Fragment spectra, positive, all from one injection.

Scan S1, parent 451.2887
95.082 5%, 113.000 23% (CH6O4P+), 169.028 5%, 265.256 6%, 337.273 8% (C21H37O3+), 339.291 100% (C21H39O3+), 340.295 22%
Interpretation: Likely formula C22H43O7P ([M+H]+, ion C22H44O7P+). Likely class: Glycerophospholipids. Confidence 0.78. RT 5.8 min.
Candidates for C22H43O7P [M+H]+, with the chance of each: CCCCCCCCC=CCCCCCCCC(=O)OCC(O)COP(=O)(O)OC 44% | CCCCCCCCC=CCCCCCCCC(=O)OC(CO)COP(=O)(O)OC 22% | none of these 34%

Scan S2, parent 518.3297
104.107 29% (C5H14NO+), 125.000 15% (C2H6O4P+), 184.075 100%, 185.079 4%, 258.115 8% (C15H16NO3+), 331.261 9% (C22H35O2+), 335.261 10%, 337.272 19% (C21H37O3+), 405.299 8% (C25H41O4+), 500.313 27% (C26H47NO6P+ (loss of H2O)), 501.318 7%, 518.326 57% (C26H49NO7P+ precursor)
Interpretation: Likely formula C26H48NO7P ([M+H]+, ion C26H49NO7P+). Likely class: Glycerophospholipids. Confidence 0.82. RT 4.8 min.

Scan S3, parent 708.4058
96.080 9% (C6H10N+), 124.115 57%, 125.116 4%, 142.125 24%, 238.147 10%, 442.334 100% (C28H44NO3+), 443.335 35%, 444.346 24% (C28H46NO3+), 445.350 7%, 460.343 16% (C28H46NO4+), 461.346 4%, 708.397 20% (C37H58NO12+ precursor)
Interpretation: Ion formula probably C37H58NO12+. Confidence 0.54. RT 3.4 min.

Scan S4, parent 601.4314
93.070 12% (C7H9+), 95.081 20%, 105.070 17% (C8H9+), 119.087 25% (C9H11+), 121.103 18% (C9H13+), 123.085 14%, 131.086 24% (C10H11+), 133.100 12% (C10H13+), 135.084 17%, 137.093 15%, 145.102 32% (C11H13+), 147.084 19%, 151.076 22% (C9H11O2+), 157.101 21% (C12H13+), 159.116 14% (C12H15+), 165.094 60%, 173.132 14% (C13H17+), 183.121 12%, 185.132 17% (C14H17+), 197.138 17%, 203.144 39% (C14H19O+), 207.136 19% (C13H19O2+), 211.148 16% (C16H19+), 221.155 100% (C14H21O2+), 222.156 20%, 287.204 17%, 299.203 18% (C20H27O2+), 340.250 13%, 352.244 17%, 367.263 13% (C25H35O2+), 512.240 39%, 513.252 12%, 521.356 12%, 539.225 47%, 540.240 12%, 599.247 18%
Interpretation: Ion formula probably C40H57O4+. A better scan would help confirm this. Confidence 0.80. RT 7.4 min.

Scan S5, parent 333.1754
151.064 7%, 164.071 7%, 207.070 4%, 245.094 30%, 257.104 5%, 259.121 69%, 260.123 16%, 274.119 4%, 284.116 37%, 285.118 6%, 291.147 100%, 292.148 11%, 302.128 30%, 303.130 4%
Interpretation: Reads as metal adduct ion. Confidence 0.52. RT 2.2 min.

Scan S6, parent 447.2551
95.084 5%, 134.985 5% (C3H4O4P+), 169.029 4%, 209.019 14%, 313.275 100% (C19H37O3+), 314.277 22%, 315.281 6%, 335.254 6% (C19H36NaO3+), 337.271 10% (C19H38NaO3+), 353.265 16% (C19H38NaO4+ (loss of CH3O3P)), 354.267 4%, 415.229 7%, 429.240 9% (C20H39NaO6P+ (loss of H2O))
Interpretation: Tentatively CCCCCCCCCCCCCCCC(=O)OCC(O)COP(=O)(O)OC or a related isomer (C20H41O7P, [M+Na]+). Confidence 0.68. RT 5.7 min.
Candidates for C20H41O7P [M+Na]+, with the chance of each: CCCCCCCCCCCCCCCC(=O)OCC(O)COP(=O)(O)OC 68% | none of these 32%

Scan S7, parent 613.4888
93.069 12% (C7H9+), 95.085 17% (C7H11+), 105.069 12% (C8H9+), 109.101 14% (C8H13+), 119.087 15% (C9H11+), 121.100 20% (C9H13+), 131.084 10% (C10H11+), 135.117 13% (C10H15+), 147.120 10%, 149.130 13%, 159.117 13% (C12H15+), 161.134 10% (C12H17+), 187.152 10%, 241.194 11% (C18H25+), 243.217 11%, 259.211 18%, 261.222 30% (C18H29O+), 262.222 13%, 263.235 11% (C18H31O+), 335.262 58% (C21H35O3+), 336.260 15%, 337.274 19% (C21H37O3+), 341.290 10%, 503.378 12% (C31H51O5+), 521.430 12% (C36H57O2+ (loss of C3H8O3)), 539.446 14% (C36H59O3+ (loss of C3H6O2)), 543.405 10% (C34H55O5+ (loss of C5H10)), 548.272 16%, 549.273 37%, 550.277 32%, 595.472 23% (C39H63O4+ (loss of H2O)), 596.474 11%, 609.295 27%, 610.296 49%, 611.300 21%, 613.481 100% (C39H65O5+ precursor)
Interpretation: Likely formula C39H64O5 ([M+H]+, ion C39H65O5+). Confidence 0.78. RT 7.8 min.

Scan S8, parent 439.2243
93.070 6% (C7H9+), 110.096 7% (C7H12N+), 114.103 16% (C5H12N3+), 131.130 6% (C5H15N4+), 147.045 100% (C9H7O2+), 148.046 9%, 151.042 8%, 217.134 8% (C13H17N2O+), 218.121 18%, 235.147 6%, 257.165 5% (C16H21N2O+), 260.142 42%, 261.139 10% (C18H17N2+), 277.168 94% (C14H21N4O2+), 278.145 58%, 279.148 14%, 301.163 10%, 302.153 5%, 319.178 15%, 320.177 7%, 343.180 5% (C18H23N4O3+ (loss of C2H8O4)), 344.163 7% (C18H22N3O4+ (loss of C2H9NO3)), 403.194 9% (C20H27N4O5+ (loss of 2 H2O)), 422.192 5% (C20H28N3O7+ (loss of NH3))
Interpretation: Ion formula probably C20H31N4O7+. Confidence 0.69. RT 1.2 min.

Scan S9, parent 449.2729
95.085 5% (C7H11+), 109.101 4% (C8H13+), 113.001 20% (CH6O4P+), 337.276 100% (C21H37O3+), 338.279 19%
Interpretation: Tentatively CCCCCC=CCC=CCCCCCCCC(=O)OCC(O)COP(=O)(O)OC or a related isomer (C22H41O7P, [M+H]+). Likely class: Glycerophospholipids. Confidence 0.60. RT 5.2 min.
Candidates for C22H41O7P [M+H]+, with the chance of each: CCCCCC=CCC=CCCCCCCCC(=O)OCC(O)COP(=O)(O)OC 60% | CCCCCC=CCC=CCCCCCCCC(=O)OC(CO)COP(=O)(O)OC (in silico) 4% | none of these 36%

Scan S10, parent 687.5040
95.086 6% (C7H11+), 105.066 9%, 109.100 5% (C8H13+), 113.003 5%, 169.025 7% (C4H10O5P+), 170.035 5%, 239.240 6%, 263.239 18% (C18H31O+), 313.278 11%, 314.279 8%, 337.271 9% (C21H37O3+), 575.499 100%, 576.506 33%, 577.514 26%
Interpretation: Tentatively CCCCCC=CCC=CCCCCCCCC(=O)OC(COC(=O)CCCCCCCCCCCCCCC)COP(=O)(O)OC or a related isomer (C38H71O8P, [M+H]+). Likely class: Glycerophospholipids. Confidence 0.60. RT 7.0 min.
Candidates for C38H71O8P [M+H]+, with the chance of each: CCCCCC=CCC=CCCCCCCCC(=O)OC(COC(=O)CCCCCCCCCCCCCCC)COP(=O)(O)OC 60% | CCCCCC=CCC=CCCCCCCCC(=O)OCC(COP(=O)(O)OC)OC(=O)CCCCCCCCCCCCCCC (in silico) 4% | none of these 36%

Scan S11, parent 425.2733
113.001 62% (CH6O4P+), 169.028 12%, 313.276 100% (C19H37O3+), 314.279 19%
Interpretation: Tentatively CCCCCCCCCCCCCCCC(=O)OCC(O)COP(=O)(O)OC or a related isomer (C20H41O7P, [M+H]+). Likely class: Glycerophospholipids. Confidence 0.60. RT 5.7 min.
Candidates for C20H41O7P [M+H]+, with the chance of each: CCCCCCCCCCCCCCCC(=O)OCC(O)COP(=O)(O)OC 60% | CCCCCCCCCCCCCCCC(=O)OC(CO)COP(=O)(O)OC (in silico) 5% | none of these 35%

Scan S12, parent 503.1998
131.048 7% (C9H7O+), 137.061 100% (C8H9O2+), 138.064 10%, 147.082 12% (C10H11O+), 161.058 17%, 175.078 41%, 187.078 17%, 191.147 13%, 199.078 38%, 203.088 10% (C16H11+), 211.169 12% (C13H23O2+), 219.082 12% (C16H11O+), 224.166 8%, 231.083 20% (C17H11O+), 247.078 12% (C17H11O2+), 248.087 13%, 251.109 82% (C17H15O2+), 252.112 23%, 259.078 22% (C18H11O2+), 260.086 10%, 261.097 8% (C11H17O7+), 263.110 30%, 276.079 12%, 277.090 9% (C11H17O8+), 279.103 71% (C18H15O3+), 280.110 20%, 291.105 62%, 292.109 37%, 293.110 11%, 295.132 8% (C19H19O3+), 296.112 10%, 308.106 8%, 311.129 75% (C19H19O4+), 312.132 20%, 323.127 39% (C20H19O4+), 324.134 9%
Interpretation: Tentatively Dehydrodiconiferyl alcohol 4-O-beta-D-glucopyranoside, COc1cc(C2Oc3c(OC)cc(C=CCO)cc3C2CO)ccc1OC1OC(CO)C(O)C(O)C1O or a related isomer (C26H32O11, [M+H-H2O]+). Likely class: 2-arylbenzofuran flavonoids. Confidence 0.63. RT 2.5 min.
Candidates for C26H32O11 [M+H-H2O]+, with the chance of each: Dehydrodiconiferyl alcohol 4-O-beta-D-glucopyranoside, COc1cc(C2Oc3c(OC)cc(C=CCO)cc3C2CO)ccc1OC1OC(CO)C(O)C(O)C1O 63% | COc1cc(C2Oc3c(OC)cc(C=CCOC4OC(CO)C(O)C(O)C4O)cc3C2CO)ccc1O 4% | none of these 33%

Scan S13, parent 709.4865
91.053 7% (C7H7+), 95.085 18% (C7H11+), 107.083 16%, 109.099 10%, 113.001 9% (CH6O4P+), 119.085 13% (C9H11+), 121.101 6% (C9H13+), 133.103 12% (C10H13+), 134.982 16% (C3H4O4P+), 135.114 6%, 147.120 9%, 159.119 7%, 169.020 7%, 175.152 6%, 243.211 7% (C18H27+), 245.231 5%, 261.226 8%, 263.240 8% (C18H31O+), 265.254 5% (C18H33O+), 273.226 6%, 313.280 8%, 335.260 13% (C21H35O3+), 336.260 6%, 337.277 17% (C21H37O3+), 339.283 6%, 415.215 6%, 453.242 9% (C24H38O6P+), 575.508 14% (C37H67O4+), 576.505 11%, 577.521 10% (C37H69O4+), 597.485 100%, 598.493 38%, 599.497 28%, 600.530 5%, 601.514 11%, 709.476 10% (C40H70O8P+ precursor)
Interpretation: Likely formula C40H69O8P ([M+H]+, ion C40H70O8P+). A better scan would help confirm this. Confidence 0.73. RT 6.9 min.
Candidates for C40H69O8P [M+H]+, with the chance of each: CCC=CCC=CCC=CCCCCCCCC(=O)OC(COC(=O)CCCCCCCC=CCC=CCCCCC)COP(=O)(O)OC 30% | none of these 70%

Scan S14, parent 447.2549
93.069 5% (C7H9+), 95.085 5% (C7H11+), 105.068 6% (C8H9+), 107.086 7% (C8H11+), 113.000 100% (CH6O4P+), 121.101 8% (C9H13+), 131.084 5% (C10H11+), 169.028 13%, 261.225 15%, 262.223 7%, 335.261 69% (C21H35O3+), 336.264 25%
Interpretation: Likely formula C22H39O7P ([M+H]+, ion C22H40O7P+). Likely class: Glycerophospholipids. A better scan would help confirm this. Confidence 0.91. RT 5.1 min.
Candidates for C22H39O7P [M+H]+, with the chance of each: CCC=CCC=CCC=CCCCCCCCC(=O)OCC(O)COP(=O)(O)OC (in silico) 18% | none of these 82%

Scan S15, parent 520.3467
104.106 24% (C5H14NO+), 125.001 13% (C2H6O4P+), 184.076 100% (C12H10NO+), 185.077 9%, 258.112 8%, 337.276 10% (C21H37O3+), 338.277 6%, 502.326 19% (C26H49NO6P+ (loss of H2O)), 503.334 6%
Interpretation: Likely formula C26H50NO7P ([M+H]+, ion C26H51NO7P+). Likely class: Glycerophospholipids. Confidence 0.96. RT 5.1 min.

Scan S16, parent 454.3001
282.282 10% (C18H36NO+), 313.276 100% (C19H37O3+), 314.278 18%
Interpretation: Probably LPE 16:0, C21H44NO7P, as [M+H]+. Confidence 0.84. RT 5.2 min.

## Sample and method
Organisms in the study include: Solanum lycopersicum, Capsicum annuum, Solanum umbelliferum
Mass spectrometer: micrOTOF-Q II
Sample: material: stem; extract: ethyl acetate:methanol:water 2:2:1
Project: 3D Nightshades MTQ
Tags: Plant, Metabolomics, Untargeted Metabolomics, GNPS, Nightshade
